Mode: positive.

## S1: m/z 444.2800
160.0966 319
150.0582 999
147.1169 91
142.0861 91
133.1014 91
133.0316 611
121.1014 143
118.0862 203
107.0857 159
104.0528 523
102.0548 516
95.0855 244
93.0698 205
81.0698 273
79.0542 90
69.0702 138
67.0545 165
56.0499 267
Fragments with one fitting formula: 160.0966 C7H14NO3+, 147.1169 C11H15+, 142.0861 C7H12NO2+, 133.1014 C10H13+, 121.1014 C9H13+, 118.0862 C5H12NO2+, 107.0857 C8H11+, 102.0548 C4H8NO2+, 95.0855 C7H11+, 93.0698 C7H9+, 81.0698 C6H9+, 79.0542 C6H7+, 69.0702 C5H9+, 67.0545 C5H7+, 56.0499 C3H6N+. Retention 231 s.

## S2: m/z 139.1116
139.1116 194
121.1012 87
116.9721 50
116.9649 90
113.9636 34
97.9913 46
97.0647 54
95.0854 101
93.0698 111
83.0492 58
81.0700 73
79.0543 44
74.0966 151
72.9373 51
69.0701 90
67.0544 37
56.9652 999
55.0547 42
The ion is C9H15O+. Some main peaks are unassigned, so the spectrum may be mixed. Retention 224 s.

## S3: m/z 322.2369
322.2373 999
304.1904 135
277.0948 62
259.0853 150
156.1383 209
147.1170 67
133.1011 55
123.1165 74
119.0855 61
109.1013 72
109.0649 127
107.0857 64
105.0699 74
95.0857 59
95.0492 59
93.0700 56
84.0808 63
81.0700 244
The ion is C19H32NO3+. This scan alone may not settle the call. (p = 0.97). Retention 223 s.
Peak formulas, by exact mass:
  81.0700 = C6H9+
  84.0808 = C5H10N+
  93.0700 = C7H9+
  95.0492 = C6H7O+
  95.0857 = C7H11+
  105.0699 = C8H9+
  107.0857 = C8H11+
  109.0649 = C7H9O+
  109.1013 = C8H13+
  119.0855 = C9H11+
  123.1165 = C9H15+
  133.1011 = C10H13+
  147.1170 = C11H15+
  156.1383 = C9H18NO+
  322.2373 = C19H32NO3+ precursor

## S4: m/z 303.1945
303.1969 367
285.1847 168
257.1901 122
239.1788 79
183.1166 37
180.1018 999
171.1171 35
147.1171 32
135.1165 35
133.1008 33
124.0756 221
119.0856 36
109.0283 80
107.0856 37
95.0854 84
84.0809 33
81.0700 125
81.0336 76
Tentative composition C19H27O3+. This scan alone may not settle the call. Some main peaks are unassigned, so the spectrum may be mixed. Retention 235 s.

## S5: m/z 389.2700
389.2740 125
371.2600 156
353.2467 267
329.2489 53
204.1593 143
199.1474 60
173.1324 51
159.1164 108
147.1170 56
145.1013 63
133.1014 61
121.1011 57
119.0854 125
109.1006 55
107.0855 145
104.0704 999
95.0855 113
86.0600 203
Tentative composition C24H37O4+. Some main peaks are unassigned, so the spectrum may be mixed. Retention 228 s.

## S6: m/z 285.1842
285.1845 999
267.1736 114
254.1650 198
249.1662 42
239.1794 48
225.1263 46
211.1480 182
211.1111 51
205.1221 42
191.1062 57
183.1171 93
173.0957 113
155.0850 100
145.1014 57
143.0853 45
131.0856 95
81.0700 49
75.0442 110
Precursor loses H2O to 267.1736, CH2O2 to 239.1794. Fragments with one fitting formula: 155.0850 C12H11+, 145.1014 C11H13+, 143.0853 C11H11+, 131.0856 C10H11+, 81.0700 C6H9+, 75.0442 C3H7O2+. Retention 230 s.

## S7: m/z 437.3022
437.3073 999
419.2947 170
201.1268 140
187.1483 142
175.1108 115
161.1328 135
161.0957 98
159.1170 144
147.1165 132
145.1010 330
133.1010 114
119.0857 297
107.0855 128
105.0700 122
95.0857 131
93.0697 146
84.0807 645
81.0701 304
Formula candidates: C24H41N2O5+ (95% of fragment height). The first would be C24H40N2O5 as [M+H]+. Under C24H41N2O5+: fragment formulas: 201.1268 C14H17O+, 187.1483 C14H19+, 175.1108 C12H15O+, 161.1328 C12H17+, 161.0957 C11H13O+, 159.1170 C12H15+, 147.1165 C11H15+, 145.1010 C11H13+, 133.1010 C10H13+, 119.0857 C9H11+, 107.0855 C8H11+, 105.0700 C8H9+, 95.0857 C7H11+, 93.0697 C7H9+, 84.0807 C5H10N+, 81.0701 C6H9+. Retention 223 s.

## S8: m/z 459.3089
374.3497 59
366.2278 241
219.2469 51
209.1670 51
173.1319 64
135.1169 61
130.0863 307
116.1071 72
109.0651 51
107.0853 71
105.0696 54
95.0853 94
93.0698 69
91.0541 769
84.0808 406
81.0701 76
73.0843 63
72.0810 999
Fragments with one fitting formula: 173.1319 C13H17+, 135.1169 C10H15+, 130.0863 C6H12NO2+, 116.1071 C6H14NO+, 109.0651 C7H9O+, 107.0853 C8H11+, 105.0696 C8H9+, 95.0853 C7H11+, 93.0698 C7H9+, 91.0541 C7H7+, 84.0808 C5H10N+, 81.0701 C6H9+, 72.0810 C4H10N+. Retention 233 s.

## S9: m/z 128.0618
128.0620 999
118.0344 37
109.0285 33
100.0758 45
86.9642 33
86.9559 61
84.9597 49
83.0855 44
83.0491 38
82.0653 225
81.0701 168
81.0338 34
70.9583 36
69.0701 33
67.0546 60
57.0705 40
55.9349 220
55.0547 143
Fragments with one fitting formula: 67.0546 C5H7+. Retention 232 s.

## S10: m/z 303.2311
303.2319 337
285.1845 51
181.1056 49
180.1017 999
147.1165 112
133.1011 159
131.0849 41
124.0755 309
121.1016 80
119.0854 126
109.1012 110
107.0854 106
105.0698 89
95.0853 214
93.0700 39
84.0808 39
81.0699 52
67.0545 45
Tentative composition C20H31O2+. This scan alone may not settle the call. Retention 222 s.

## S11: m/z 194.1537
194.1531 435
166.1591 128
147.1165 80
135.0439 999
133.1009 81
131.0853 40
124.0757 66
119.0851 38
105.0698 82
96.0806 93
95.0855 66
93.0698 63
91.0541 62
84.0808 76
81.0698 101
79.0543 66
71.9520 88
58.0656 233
Tentative composition C12H20NO+. Retention 226 s.

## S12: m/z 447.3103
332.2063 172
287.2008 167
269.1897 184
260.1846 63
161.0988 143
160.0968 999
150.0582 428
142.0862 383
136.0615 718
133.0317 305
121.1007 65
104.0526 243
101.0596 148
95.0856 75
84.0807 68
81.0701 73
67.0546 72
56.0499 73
Tentative composition C27H43O5+. Another ion of the same compound would help confirm this. Some main peaks are unassigned, so the spectrum may be mixed. Retention 230 s.

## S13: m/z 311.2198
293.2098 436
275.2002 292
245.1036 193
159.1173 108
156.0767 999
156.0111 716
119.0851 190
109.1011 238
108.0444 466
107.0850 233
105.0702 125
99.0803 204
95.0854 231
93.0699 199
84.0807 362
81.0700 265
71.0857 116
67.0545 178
Precursor loses H2O to 293.2098. Fragments with one fitting formula: 156.0767 C6H10N3O2+, 119.0851 C9H11+, 109.1011 C8H13+, 108.0444 C6H6NO+, 107.0850 C8H11+, 105.0702 C8H9+, 99.0803 C6H11O+, 95.0854 C7H11+, 93.0699 C7H9+, 84.0807 C5H10N+, 81.0700 C6H9+, 71.0857 C5H11+, 67.0545 C5H7+. Retention 229 s.

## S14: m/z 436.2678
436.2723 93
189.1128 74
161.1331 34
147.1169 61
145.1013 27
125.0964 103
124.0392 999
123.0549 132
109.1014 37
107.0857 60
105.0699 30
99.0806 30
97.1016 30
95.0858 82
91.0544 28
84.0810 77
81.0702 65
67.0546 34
Fragments with one fitting formula: 147.1169 C11H15+, 125.0964 C8H13O+, 124.0392 C6H6NO2+, 107.0857 C8H11+, 95.0858 C7H11+, 84.0810 C5H10N+, 81.0702 C6H9+. Formula candidates: C24H38NO6+ (90% of fragment height). Retention 236 s.

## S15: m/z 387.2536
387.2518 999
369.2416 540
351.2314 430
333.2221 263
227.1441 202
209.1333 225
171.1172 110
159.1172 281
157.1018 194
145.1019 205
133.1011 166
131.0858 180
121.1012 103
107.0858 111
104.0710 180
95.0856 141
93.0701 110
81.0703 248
Precursor loses 3 H2O to 333.2221. Fragments with one fitting formula: 171.1172 C13H15+, 159.1172 C12H15+, 157.1018 C12H13+, 145.1019 C11H13+, 133.1011 C10H13+, 131.0858 C10H11+, 121.1012 C9H13+, 107.0858 C8H11+, 104.0710 C4H10NO2+, 95.0856 C7H11+, 93.0701 C7H9+, 81.0703 C6H9+. Retention 230 s.

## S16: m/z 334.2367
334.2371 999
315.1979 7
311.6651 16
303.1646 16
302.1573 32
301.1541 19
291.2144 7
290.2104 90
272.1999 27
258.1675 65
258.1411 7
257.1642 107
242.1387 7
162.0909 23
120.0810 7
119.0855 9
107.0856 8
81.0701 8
Tentative composition C20H32NO3+. This scan alone may not settle the call. Retention 233 s.

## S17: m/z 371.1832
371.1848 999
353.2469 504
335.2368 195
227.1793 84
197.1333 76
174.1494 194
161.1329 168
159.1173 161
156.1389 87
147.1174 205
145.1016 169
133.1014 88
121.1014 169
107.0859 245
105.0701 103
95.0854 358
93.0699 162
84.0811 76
Fragments with one fitting formula: 174.1494 C9H20NO2+, 161.1329 C12H17+, 159.1173 C12H15+, 156.1389 C9H18NO+, 147.1174 C11H15+, 145.1016 C11H13+, 133.1014 C10H13+, 121.1014 C9H13+, 107.0859 C8H11+, 105.0701 C8H9+, 95.0854 C7H11+, 93.0699 C7H9+, 84.0811 C5H10N+. Retention 231 s.

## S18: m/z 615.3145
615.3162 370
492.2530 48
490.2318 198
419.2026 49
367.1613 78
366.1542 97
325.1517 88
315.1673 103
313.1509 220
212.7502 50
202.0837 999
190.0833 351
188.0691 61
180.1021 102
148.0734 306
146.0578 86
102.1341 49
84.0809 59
[M+Na]+ of C33H44N4O6; best candidate, uncertain: Urobilinogen, CCC1=C(C)C(Cc2[nH]c(Cc3[nH]c(CC4NC(=O)C(C)=C4CC)c(C)c3CCC(=O)O)c(CCC(=O)O)c2C)NC1=O. Class: Tetrapyrroles and derivatives. (p = 0.68). Retention 230 s.
Peak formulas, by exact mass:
  84.0809 = C5H10N+
  146.0578 = C7H9NNaO+
  148.0734 = C7H11NNaO+
  180.1021 = C10H14NO2+
  190.0833 = C9H13NNaO2+
  202.0837 = C10H13NNaO2+
  492.2530 = C31H35NNaO3+
  615.3162 = C33H44N4NaO6+ precursor
Candidates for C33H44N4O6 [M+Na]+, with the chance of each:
  Urobilinogen, CCC1=C(C)C(Cc2[nH]c(Cc3[nH]c(CC4NC(=O)C(C)=C4CC)c(C)c3CCC(=O)O)c(CCC(=O)O)c2C)NC1=O (0.68)
  CCC1=C(C)C(Cc2[nH]c(Cc3[nH]c(CC4NC(=O)C(CC)=C4C)c(C)c3CCC(=O)O)c(CCC(=O)O)c2C)NC1=O (0.08)
  none of these (0.24)

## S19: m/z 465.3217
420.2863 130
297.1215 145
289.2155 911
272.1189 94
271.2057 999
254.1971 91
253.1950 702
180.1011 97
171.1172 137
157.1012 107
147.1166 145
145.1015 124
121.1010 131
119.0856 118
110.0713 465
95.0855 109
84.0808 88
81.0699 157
Tentative composition C27H45O6+. This scan alone may not settle the call. (p = 0.77). Retention 226 s.
Peak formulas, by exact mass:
  81.0699 = C6H9+
  95.0855 = C7H11+
  119.0856 = C9H11+
  121.1010 = C9H13+
  145.1015 = C11H13+
  147.1166 = C11H15+
  157.1012 = C12H13+
  171.1172 = C13H15+
  253.1950 = C19H25+
  271.2057 = C19H27O+
  289.2155 = C19H29O2+
  420.2863 = C25H40O5+•
Candidates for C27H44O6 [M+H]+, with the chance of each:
  CC1COC2(OC3CC4C5CC(O)C6CC(O)CCC6(C)C5CCC4(C)C3C2C)C(O)C1O (0.11)
  none of these (0.89)

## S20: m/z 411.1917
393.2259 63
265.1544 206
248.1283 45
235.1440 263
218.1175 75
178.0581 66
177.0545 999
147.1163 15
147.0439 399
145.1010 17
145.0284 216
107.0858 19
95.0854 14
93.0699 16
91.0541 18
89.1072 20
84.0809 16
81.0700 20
Likely COc1cc(C=CC(=O)NCCCCNC(=O)C=Cc2ccc(O)cc2)ccc1O (C23H26N2O5, [M+H]+). Class: Cinnamic acids and derivatives. (p = 0.71). Retention 223 s.
Peak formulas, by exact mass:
  145.0284 = C9H5O2+
  147.0439 = C9H7O2+ coumaroyl acylium
  177.0545 = C10H9O3+ feruloyl acylium
  218.1175 = C13H16NO2+ from *CCCCNC(=O)C=Cc1ccc(O)cc1
  235.1440 = C13H19N2O2+ from *NCCCCNC(=O)C=Cc1ccc(O)cc1
  248.1283 = C14H18NO3+ from *CCCCNC(=O)C=Cc1ccc(O)c(OC)c1
  265.1544 = C14H21N2O3+
Candidates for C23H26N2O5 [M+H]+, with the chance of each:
  COc1cc(C=CC(=O)NCCCCNC(=O)C=Cc2ccc(O)cc2)ccc1O (0.71)
  Coumaroyl feruloylputrescine, COc1cc(C=CC(=O)N(CCCCN)C(=O)C=Cc2ccc(O)cc2)ccc1O (0.04)
  none of these (0.25)

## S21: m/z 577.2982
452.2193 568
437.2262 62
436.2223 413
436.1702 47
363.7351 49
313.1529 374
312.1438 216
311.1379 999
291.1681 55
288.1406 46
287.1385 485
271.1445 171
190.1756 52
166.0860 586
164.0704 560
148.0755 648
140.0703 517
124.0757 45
Tentative composition C32H41N4O6+. (p = 0.58). Retention 224 s.
Peak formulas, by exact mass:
  124.0757 = C7H10NO+
  140.0703 = C7H10NO2+
  148.0755 = C9H10NO+
  164.0704 = C9H10NO2+
  166.0860 = C9H12NO2+
  271.1445 = C16H19N2O2+
  287.1385 = C16H19N2O3+
  311.1379 = C18H19N2O3+
  313.1529 = C15H23NO6+•
  436.2223 = C25H30N3O4+

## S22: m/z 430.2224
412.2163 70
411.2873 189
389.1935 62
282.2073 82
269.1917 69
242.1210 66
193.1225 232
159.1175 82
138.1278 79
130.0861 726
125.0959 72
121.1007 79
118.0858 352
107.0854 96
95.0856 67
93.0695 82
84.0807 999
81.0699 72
Tentative composition C24H32NO6+. (p = 0.55). Retention 234 s.
Peak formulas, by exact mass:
  81.0699 = C6H9+
  84.0807 = C5H10N+
  93.0695 = C7H9+
  95.0856 = C7H11+
  107.0854 = C8H11+
  118.0858 = C5H12NO2+
  121.1007 = C9H13+
  125.0959 = C8H13O+
  130.0861 = C6H12NO2+
  138.1278 = C9H16N+
  159.1175 = C12H15+
  193.1225 = C12H17O2+
  282.2073 = C16H28NO3+

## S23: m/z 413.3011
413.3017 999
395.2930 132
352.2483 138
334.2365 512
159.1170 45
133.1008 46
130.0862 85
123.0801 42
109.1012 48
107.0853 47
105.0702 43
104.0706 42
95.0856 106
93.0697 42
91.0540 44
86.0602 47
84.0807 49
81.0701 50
Tentative composition C22H41N2O5+. This scan alone may not settle the call. (p = 0.79). Retention 236 s.
Peak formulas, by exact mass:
  81.0701 = C6H9+
  84.0807 = C5H10N+
  86.0602 = C4H8NO+
  91.0540 = C7H7+
  93.0697 = C7H9+
  95.0856 = C7H11+
  104.0706 = C4H10NO2+
  105.0702 = C8H9+
  107.0853 = C8H11+
  109.1012 = C8H13+
  123.0801 = C8H11O+
  130.0862 = C6H12NO2+
  133.1008 = C10H13+
  159.1170 = C12H15+
  334.2365 = C20H32NO3+ loss of C2H9NO2
  352.2483 = C20H34NO4+ loss of C2H7NO
  413.3017 = C22H41N2O5+ precursor

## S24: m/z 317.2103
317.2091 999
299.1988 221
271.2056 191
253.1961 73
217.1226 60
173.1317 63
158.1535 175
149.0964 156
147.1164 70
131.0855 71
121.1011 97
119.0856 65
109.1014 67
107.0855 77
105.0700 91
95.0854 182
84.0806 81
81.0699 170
Precursor loses H2O to 299.1988, CH2O2 to 271.2056. Fragments with one fitting formula: 173.1317 C13H17+, 149.0964 C10H13O+, 147.1164 C11H15+, 131.0855 C10H11+, 121.1011 C9H13+, 119.0856 C9H11+, 109.1014 C8H13+, 107.0855 C8H11+, 105.0700 C8H9+, 95.0854 C7H11+, 84.0806 C5H10N+, 81.0699 C6H9+. Retention 225 s.

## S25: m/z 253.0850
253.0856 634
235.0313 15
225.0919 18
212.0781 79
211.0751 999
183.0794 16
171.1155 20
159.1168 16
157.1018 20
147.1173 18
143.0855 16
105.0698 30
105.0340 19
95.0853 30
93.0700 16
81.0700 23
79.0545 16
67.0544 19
C16H13O3+; most likely C16H12O3 as [M+H]+. No structure assigned. (p = 0.81). Retention 233 s.
Peak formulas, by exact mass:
  211.0751 = C14H11O2+ loss of C2H2O
  253.0856 = C16H13O3+ precursor

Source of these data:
Source: Mus musculus
MS platform: Q Exactive
Study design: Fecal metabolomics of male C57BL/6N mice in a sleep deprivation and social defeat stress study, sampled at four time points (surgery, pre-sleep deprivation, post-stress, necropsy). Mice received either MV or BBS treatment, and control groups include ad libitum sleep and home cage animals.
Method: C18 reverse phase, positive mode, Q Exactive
Sleep: sleep deprivation
Extract: methanol-water (1:1)
Material: stool
Strain: C57BL/6N
Time: surgery
Treatment: BBS (control)
Latitude and longitude as deposited: 42.06 N, 87.67 W
Study: ONR Primary - Stool
